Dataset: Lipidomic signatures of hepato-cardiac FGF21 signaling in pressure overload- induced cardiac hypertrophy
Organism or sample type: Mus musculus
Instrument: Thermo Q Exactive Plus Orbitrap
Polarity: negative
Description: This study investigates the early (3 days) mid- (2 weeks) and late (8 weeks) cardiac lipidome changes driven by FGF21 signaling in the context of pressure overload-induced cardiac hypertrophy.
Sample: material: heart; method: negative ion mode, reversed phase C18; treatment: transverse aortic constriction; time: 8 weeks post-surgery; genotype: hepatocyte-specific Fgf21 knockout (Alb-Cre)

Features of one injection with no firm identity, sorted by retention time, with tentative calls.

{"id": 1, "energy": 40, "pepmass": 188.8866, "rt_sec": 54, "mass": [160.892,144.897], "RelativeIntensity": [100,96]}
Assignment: Likely inorganic or metal-containing ion.

{"id": 2, "energy": 40, "z": "1-", "pepmass": 612.3312, "rt_sec": 55, "mass": [327.234,552.310,283.243,78.958,242.080,59.012,168.042,152.995,229.196], "RelativeIntensity": [100,37,29,19,7,6,5,4,4], "label": ["C22H31O2-","C29H47NO7P- (loss of C2H4O2)","C21H31-","","C7H17NO6P-","","C4H11NO4P-","",""]}
Assignment: The ion is C31H51NO9P-. Likely class: Glycerophospholipids.

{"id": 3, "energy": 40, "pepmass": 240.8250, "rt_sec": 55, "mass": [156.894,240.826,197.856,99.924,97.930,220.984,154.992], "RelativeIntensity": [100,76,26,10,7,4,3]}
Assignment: Likely inorganic or metal-containing ion.

{"id": 4, "energy": 40, "z": "1-", "pepmass": 297.1532, "rt_sec": 58, "mass": [297.153,183.011,197.027,256.984,216.009,228.989,184.019,68.994,248.996,62.962,154.088,119.910,239.982,252.134], "RelativeIntensity": [100,48,6,3,3,3,3,3,2,2,1,1,1,1], "label": ["C16H25O3S- (precursor)","C8H7O3S- (loss of C8H18)","","","","","","","","","","","",""]}
Assignment: Likely formula C16H26O3S ([M-H]-, ion C16H25O3S-). Likely class: Benzene and substituted derivatives. This scan alone may not settle the call.
Chance of each structure for C16H26O3S [M-H]-: 4-decan-2-ylbenzenesulfonic acid, CCCCCCCCC(C)c1ccc(S(=O)(=O)O)cc1 (0.08); 4-decan-3-ylbenzenesulfonic acid, CCCCCCCC(CC)c1ccc(S(=O)(=O)O)cc1 (0.05); something else (0.87)

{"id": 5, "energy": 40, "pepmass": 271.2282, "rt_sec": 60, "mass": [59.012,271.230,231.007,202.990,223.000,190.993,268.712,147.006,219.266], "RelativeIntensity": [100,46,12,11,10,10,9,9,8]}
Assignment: The ion is C16H31O3-.

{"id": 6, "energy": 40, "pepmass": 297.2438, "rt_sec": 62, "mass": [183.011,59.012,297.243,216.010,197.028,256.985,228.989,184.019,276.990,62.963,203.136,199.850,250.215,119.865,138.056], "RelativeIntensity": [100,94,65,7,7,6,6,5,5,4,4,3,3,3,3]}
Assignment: Ion formula probably C18H33O3-. The spectrum may be mixed.

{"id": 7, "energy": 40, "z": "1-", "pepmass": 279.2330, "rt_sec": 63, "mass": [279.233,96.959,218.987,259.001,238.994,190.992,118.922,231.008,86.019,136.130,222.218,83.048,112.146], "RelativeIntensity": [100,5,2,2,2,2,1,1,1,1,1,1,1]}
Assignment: The ion is C18H31O2-. Possibly formed in the source.

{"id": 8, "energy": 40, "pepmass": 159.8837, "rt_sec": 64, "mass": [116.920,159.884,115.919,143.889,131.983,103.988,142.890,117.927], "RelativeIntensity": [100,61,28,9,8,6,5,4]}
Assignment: Likely inorganic or metal-containing ion. The spectrum may be mixed.

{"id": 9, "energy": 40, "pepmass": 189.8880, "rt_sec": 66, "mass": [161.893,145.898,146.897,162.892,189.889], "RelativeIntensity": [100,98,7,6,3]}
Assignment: Likely inorganic or metal-containing ion.

{"id": 10, "energy": 40, "z": "1-", "pepmass": 536.2997, "rt_sec": 66, "mass": [267.234,536.300,152.995,78.957,420.398,50.017,215.753,254.717,130.055,67.915,74.884], "RelativeIntensity": [100,35,20,18,6,6,5,5,5,5,5], "label": ["C17H31O2-","C25H47NO9P- (precursor)","C3H6O5P-","","","","","","","",""]}
Assignment: Ion formula probably C25H47NO9P-. Likely class: Glycerophospholipids.

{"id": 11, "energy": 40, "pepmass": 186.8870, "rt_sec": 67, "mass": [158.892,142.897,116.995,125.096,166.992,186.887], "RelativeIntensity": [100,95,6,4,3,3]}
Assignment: Likely inorganic or metal-containing ion.

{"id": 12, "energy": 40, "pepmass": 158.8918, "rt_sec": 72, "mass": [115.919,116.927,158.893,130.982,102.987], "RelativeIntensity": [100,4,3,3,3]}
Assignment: Likely inorganic or metal-containing ion. The spectrum may be mixed.

{"id": 13, "energy": 40, "z": "1-", "pepmass": 480.3098, "rt_sec": 72, "mass": [255.233,78.958,480.310,224.069], "RelativeIntensity": [100,19,18,8], "label": ["C16H31O2-","","C23H47NO7P- (precursor)","C7H15NO5P-"]}
Assignment: Likely formula C23H48NO7P ([M-H]-, ion C23H47NO7P-).
Chance of each structure for C23H48NO7P [M-H]-: CCCCCCCCCCCCCCCC(=O)OCC(O)COP(=O)(O)OCCN(C)C (0.30); something else (0.70)

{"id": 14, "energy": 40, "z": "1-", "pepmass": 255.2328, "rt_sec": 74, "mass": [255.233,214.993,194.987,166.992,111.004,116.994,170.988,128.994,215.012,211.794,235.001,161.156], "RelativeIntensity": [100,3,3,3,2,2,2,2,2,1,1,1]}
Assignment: The ion is C16H31O2-. Possibly formed in the source.

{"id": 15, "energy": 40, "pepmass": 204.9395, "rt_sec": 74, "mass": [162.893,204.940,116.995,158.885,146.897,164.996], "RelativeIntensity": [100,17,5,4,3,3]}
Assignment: Likely inorganic or metal-containing ion.
